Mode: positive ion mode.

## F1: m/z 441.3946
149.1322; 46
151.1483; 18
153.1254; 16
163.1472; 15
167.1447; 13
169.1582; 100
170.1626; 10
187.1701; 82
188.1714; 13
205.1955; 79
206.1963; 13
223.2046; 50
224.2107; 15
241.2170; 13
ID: Tentatively 3-hydroxy palmitic acid-C11:0, CCCCCCCCCCCCCC(CC(=O)O)OC(=O)CCCCCCCCCC or a related isomer (C27H52O4, [M+H]+). Likely class: Fatty Acyls. Eluted at 412 s.
Peaks:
- 149.1322 C11H17+
- 151.1483 C11H19+
- 163.1472 C12H19+
- 169.1582 C11H21O+
- 187.1701 C11H23O2+
- 205.1955 C15H25+
- 241.2170 C15H29O2+
Structure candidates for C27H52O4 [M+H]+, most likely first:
- 3-hydroxy palmitic acid-C11:0, CCCCCCCCCCCCCC(CC(=O)O)OC(=O)CCCCCCCCCC (53%)
- 3-hydroxy octanoic acid-C19:0, CCCCCCCCCCCCCCCCCCC(=O)OC(CCCCC)CC(=O)O (6%)
- CCCCCCCCCCCCC(CC(=O)O)OC(=O)CCCCCCCCCCC (in silico) (5%)
- something else (36%)

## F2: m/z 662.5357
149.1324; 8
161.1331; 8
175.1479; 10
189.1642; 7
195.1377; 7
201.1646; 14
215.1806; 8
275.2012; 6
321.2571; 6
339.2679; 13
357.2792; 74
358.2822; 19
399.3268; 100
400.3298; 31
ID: Ion formula probably C40H72NO6+. Eluted at 432 s.
Peaks:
- 149.1324 C11H17+
- 161.1331 C12H17+
- 175.1479 C13H19+
- 189.1642 C14H21+
- 195.1377 C12H19O2+
- 201.1646 C15H21+
- 275.2012 C18H27O2+
- 321.2571 C24H33+
- 339.2679 C24H35O+
- 357.2792 C24H37O2+
- 399.3268 C27H43O2+

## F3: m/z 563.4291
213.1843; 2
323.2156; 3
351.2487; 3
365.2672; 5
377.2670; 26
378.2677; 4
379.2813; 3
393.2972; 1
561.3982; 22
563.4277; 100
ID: Ion formula probably C32H60NaO6+. This scan alone may not settle the call. Eluted at 436 s.

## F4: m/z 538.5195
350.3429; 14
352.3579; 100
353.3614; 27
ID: Ion C34H68NO3+, likely [M+H]+ of C34H67NO3; structure open. Likely class: Fatty Acyls. Eluted at 444 s.
Peaks:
- 350.3429 C23H44NO+ (C11H24O2 lost)
- 352.3579 C23H46NO+ (C11H22O2 lost)

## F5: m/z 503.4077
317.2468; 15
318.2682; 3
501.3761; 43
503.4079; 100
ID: Ion formula probably C30H56NaO4+. This scan alone may not settle the call. Eluted at 441 s.

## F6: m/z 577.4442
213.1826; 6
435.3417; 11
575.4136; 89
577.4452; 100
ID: The ion is C33H62NaO6+. This scan alone may not settle the call. Eluted at 439 s.

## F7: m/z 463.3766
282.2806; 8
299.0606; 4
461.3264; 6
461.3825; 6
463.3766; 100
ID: Ion formula probably C27H52NaO4+. Another ion of the same compound would help confirm this. Eluted at 426 s.

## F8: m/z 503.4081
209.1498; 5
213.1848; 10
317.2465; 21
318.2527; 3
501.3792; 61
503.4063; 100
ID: Ion formula probably C30H56NaO4+. This scan alone may not settle the call. Eluted at 436 s.

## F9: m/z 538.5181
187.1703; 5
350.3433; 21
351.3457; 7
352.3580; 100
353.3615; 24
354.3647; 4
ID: Candidate ion formulas, none certain: C34H68NO3+, score 0.28. Eluted at 447 s.

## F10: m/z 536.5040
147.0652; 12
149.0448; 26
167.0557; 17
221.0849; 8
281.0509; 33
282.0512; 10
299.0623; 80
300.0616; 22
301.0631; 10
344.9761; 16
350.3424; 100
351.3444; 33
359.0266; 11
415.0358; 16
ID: Low-mass fragments fit 149.0448 C5H9O5+, 147.0652 C6H11O4+. Eluted at 427 s.

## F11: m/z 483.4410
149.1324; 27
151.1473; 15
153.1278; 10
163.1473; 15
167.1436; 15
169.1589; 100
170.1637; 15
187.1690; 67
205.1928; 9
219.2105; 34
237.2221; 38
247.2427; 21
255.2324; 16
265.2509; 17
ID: Ion C30H59O4+, likely [M+H]+ of C30H58O4; structure open. Likely class: Fatty Acyls. Eluted at 455 s.
Peaks:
- 149.1324 C11H17+
- 151.1473 C11H19+
- 153.1278 C10H17O+
- 163.1473 C12H19+
- 167.1436 C11H19O+
- 169.1589 C11H21O+
- 187.1690 C11H23O2+
- 219.2105 C16H27+
- 237.2221 C16H29O+
- 247.2427 C18H31+
- 255.2324 C16H31O2+
Structure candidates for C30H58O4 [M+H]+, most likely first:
- 9-undecanoyloxynonadecanoic acid, CCCCCCCCCCC(=O)OC(CCCCCCCCCC)CCCCCCCC(=O)O (15%)
- CCCCCCCCCCCCCCCCC(CC(=O)O)OC(=O)CCCCCCCCCC (in silico) (8%)
- CCCCCCCCCCC(=O)OC(CCCCCCC)CCCCCCCCCCC(=O)O (6%)
- something else (71%)

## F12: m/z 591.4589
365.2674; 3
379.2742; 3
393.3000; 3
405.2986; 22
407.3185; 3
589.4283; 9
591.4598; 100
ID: Ion formula probably C34H64NaO6+. Eluted at 467 s.
Peaks:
- 393.3000 C24H41O4+ (C10H23NaO2 lost)
- 405.2986 C23H42NaO4+ (C11H22O2 lost)
- 591.4598 precursor

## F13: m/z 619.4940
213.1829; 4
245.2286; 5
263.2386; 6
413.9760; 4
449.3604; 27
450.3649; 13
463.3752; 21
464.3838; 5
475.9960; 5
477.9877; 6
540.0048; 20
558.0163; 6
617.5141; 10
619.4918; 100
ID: Ion formula probably C36H68NaO6+. Another ion of the same compound would help confirm this. Eluted at 448 s.

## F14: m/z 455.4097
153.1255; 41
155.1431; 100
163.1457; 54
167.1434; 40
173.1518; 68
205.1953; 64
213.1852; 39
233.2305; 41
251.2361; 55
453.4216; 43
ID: Tentatively CCCCCCCCCCCCC(=O)OC(CCCCCCCCCCCC)CC(=O)O or a related isomer (C28H54O4, [M+H]+). Likely class: Fatty Acyls. Eluted at 424 s.
Peaks:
- 155.1431 C10H19O+
- 167.1434 C11H19O+
- 205.1953 C15H25+
- 213.1852 C13H25O2+
- 251.2361 C17H31O+
Structure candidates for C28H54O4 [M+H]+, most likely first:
- 12-decanoyloxyoctadecanoic acid, CCCCCCCCCC(=O)OC(CCCCCC)CCCCCCCCCCC(=O)O (30%)
- FAHFA 28:0, CCCCCCCCCC(=O)OC(CCCCCCCCC)CCCCCCCC(=O)O (30%)
- 3-tetradecanoyloxytetradecanoic acid, CCCCCCCCCCCCCC(=O)OC(CCCCCCCCCCC)CC(=O)O (4%)
- CCCCCCCCCCCCC(=O)OC(CCCCCCCCCCCC)CC(=O)O (3%)
- something else (33%)

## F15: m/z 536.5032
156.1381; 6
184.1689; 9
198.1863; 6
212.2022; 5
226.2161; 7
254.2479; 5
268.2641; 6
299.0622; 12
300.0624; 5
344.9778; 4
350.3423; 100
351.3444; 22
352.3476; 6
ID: Low-mass fragments fit 156.1381 C9H18NO+. Candidate ion formulas, none certain: C34H66NO3+, score 0.36. Eluted at 422 s.

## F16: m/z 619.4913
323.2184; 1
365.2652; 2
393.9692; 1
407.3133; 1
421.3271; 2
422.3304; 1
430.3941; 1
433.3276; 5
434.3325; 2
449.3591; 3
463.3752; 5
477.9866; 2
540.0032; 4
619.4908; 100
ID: Ion formula probably C36H68NaO6+. Eluted at 470 s.

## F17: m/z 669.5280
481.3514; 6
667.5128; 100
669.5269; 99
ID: Reads as inorganic or metal-containing ion. Eluted at 436 s.

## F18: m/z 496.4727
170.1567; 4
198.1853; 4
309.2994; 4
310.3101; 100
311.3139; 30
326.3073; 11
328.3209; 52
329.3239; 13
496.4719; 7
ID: Ion C31H62NO3+, likely [M+H]+ of C31H61NO3; structure open. Likely class: Fatty Acyls. This scan alone may not settle the call. Eluted at 430 s.
Peaks:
- 198.1853 C12H24NO+
- 310.3101 C20H40NO+ (C11H22O2 lost)
- 328.3209 C20H42NO2+ (C11H20O lost)
- 496.4719 precursor

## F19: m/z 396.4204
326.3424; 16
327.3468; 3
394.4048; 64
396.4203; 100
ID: Ion C26H54NO+, likely [M+H]+ of C26H53NO; structure open. Eluted at 419 s.

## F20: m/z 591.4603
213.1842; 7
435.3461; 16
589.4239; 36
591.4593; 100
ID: Ion formula probably C34H64NaO6+. Another ion of the same compound would help confirm this. Eluted at 454 s.

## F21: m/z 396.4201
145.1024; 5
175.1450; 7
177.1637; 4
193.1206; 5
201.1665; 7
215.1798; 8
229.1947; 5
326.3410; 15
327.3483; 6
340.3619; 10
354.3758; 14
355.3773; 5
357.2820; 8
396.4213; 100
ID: Ion formula probably C26H54NO+. Eluted at 427 s.

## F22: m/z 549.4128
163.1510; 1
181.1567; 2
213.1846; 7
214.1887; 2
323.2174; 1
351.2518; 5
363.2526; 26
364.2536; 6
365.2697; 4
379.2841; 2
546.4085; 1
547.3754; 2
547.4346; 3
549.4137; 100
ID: The ion is C31H58NaO6+. This scan alone may not settle the call. Eluted at 418 s.

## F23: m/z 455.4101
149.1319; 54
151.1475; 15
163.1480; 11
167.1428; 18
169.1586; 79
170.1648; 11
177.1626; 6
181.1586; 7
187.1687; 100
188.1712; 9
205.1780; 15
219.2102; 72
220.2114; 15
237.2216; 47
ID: Ion C28H55O4+, likely [M+H]+ of C28H54O4; structure open. Likely class: Fatty Acyls. Eluted at 435 s.
Peaks:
- 149.1319 C11H17+
- 151.1475 C11H19+
- 163.1480 C12H19+
- 167.1428 C11H19O+
- 169.1586 C11H21O+
- 181.1586 C12H21O+
- 187.1687 C11H23O2+
- 219.2102 C16H27+
- 237.2216 C16H29O+
Structure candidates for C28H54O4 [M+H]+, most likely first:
- CCCCCCCCCCCCCCC(CC(=O)O)OC(=O)CCCCCCCCCC (30%)
- something else (70%)

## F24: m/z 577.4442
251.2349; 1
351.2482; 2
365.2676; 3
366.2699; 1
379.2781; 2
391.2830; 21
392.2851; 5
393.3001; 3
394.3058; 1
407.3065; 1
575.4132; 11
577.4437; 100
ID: Ion C33H62NaO6+, likely [M+Na]+ of C33H62O6; structure open. This scan alone may not settle the call. Eluted at 452 s.
Peaks:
- 251.2349 C15H32NaO+
- 391.2830 C22H40NaO4+ (C11H22O2 lost)
- 393.3001 C24H41O4+ (C9H21NaO2 lost)
- 577.4437 precursor

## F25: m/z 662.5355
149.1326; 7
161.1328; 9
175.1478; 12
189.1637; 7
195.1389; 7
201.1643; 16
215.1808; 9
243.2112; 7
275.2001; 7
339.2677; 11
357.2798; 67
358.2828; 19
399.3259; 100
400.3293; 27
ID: Ion formula probably C40H72NO6+. Eluted at 435 s.
Peaks:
- 149.1326 C11H17+
- 161.1328 C12H17+
- 175.1478 C13H19+
- 189.1637 C14H21+
- 195.1389 C12H19O2+
- 201.1643 C15H21+
- 243.2112 C18H27+
- 275.2001 C18H27O2+
- 339.2677 C24H35O+
- 357.2798 C24H37O2+
- 399.3259 C27H43O2+

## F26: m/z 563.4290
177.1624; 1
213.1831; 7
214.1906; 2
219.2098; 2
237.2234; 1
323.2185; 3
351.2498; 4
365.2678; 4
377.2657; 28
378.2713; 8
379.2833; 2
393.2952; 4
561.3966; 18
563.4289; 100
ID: Ion formula probably C32H60NaO6+. This scan alone may not settle the call. Eluted at 434 s.

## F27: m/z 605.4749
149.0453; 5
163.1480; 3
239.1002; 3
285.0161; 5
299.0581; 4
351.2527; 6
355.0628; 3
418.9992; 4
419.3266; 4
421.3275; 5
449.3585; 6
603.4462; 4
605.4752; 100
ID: Ion formula probably C35H66NaO6+. This scan alone may not settle the call. Eluted at 457 s.

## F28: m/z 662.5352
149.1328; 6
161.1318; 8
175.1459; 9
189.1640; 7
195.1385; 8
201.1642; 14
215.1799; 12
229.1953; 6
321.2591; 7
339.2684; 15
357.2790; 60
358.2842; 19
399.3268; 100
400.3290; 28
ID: Ion formula probably C40H72NO6+. Eluted at 429 s.
Peaks:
- 149.1328 C11H17+
- 161.1318 C12H17+
- 189.1640 C14H21+
- 195.1385 C12H19O2+
- 201.1642 C15H21+
- 215.1799 C16H23+
- 229.1953 C17H25+
- 339.2684 C24H35O+
- 357.2790 C24H37O2+
- 399.3268 C27H43O2+

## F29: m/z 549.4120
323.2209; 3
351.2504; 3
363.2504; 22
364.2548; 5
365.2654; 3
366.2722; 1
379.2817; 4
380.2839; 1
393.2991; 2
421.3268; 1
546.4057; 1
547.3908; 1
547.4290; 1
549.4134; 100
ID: Ion C31H58NaO6+, likely [M+Na]+ of C31H58O6; structure open. Likely class: Glycerolipids. This scan alone may not settle the call. Eluted at 423 s.
Peaks:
- 323.2209 C19H31O4+
- 351.2504 C19H36NaO4+ (C12H22O2 lost)
- 363.2504 C20H36NaO4+ (C11H22O2 lost)
- 365.2654 C20H38NaO4+ (C11H20O2 lost)
- 379.2817 C21H40NaO4+ (C10H18O2 lost)
- 549.4134 precursor

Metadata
Acquired on: maXis
Study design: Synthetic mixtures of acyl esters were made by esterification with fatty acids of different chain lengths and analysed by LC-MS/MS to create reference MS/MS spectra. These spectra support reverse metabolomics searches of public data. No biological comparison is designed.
Method: LC-MS/MS, maXis Q-ToF, positive mode
Material: synthetic acyl ester mixture with fatty acid C11:0
Run type: standard
Data set: Synthetic mixtures of acyl esters
Repository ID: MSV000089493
